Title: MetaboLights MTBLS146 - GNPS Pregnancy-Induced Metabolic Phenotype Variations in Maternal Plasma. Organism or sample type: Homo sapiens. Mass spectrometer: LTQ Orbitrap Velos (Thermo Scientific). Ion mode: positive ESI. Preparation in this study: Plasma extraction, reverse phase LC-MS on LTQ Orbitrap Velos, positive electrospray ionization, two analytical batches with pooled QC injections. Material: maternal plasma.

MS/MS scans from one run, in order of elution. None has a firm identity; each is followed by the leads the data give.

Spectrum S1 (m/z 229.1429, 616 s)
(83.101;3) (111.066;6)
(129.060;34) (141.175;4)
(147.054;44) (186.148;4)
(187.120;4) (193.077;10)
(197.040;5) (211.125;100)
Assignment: Tentative composition C12H21O4+. A better scan would help confirm this. Much of the strong signal is not assigned to this ion.

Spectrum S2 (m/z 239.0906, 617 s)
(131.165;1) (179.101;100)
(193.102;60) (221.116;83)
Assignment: Tentative composition C12H15O5+. A better scan would help confirm this. Much of the strong signal is not assigned to this ion.

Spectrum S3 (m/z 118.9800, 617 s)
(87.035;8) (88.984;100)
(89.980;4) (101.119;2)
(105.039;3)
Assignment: Reads as inorganic or metal-containing ion. A better scan would help confirm this. Estimated probability 0.78.
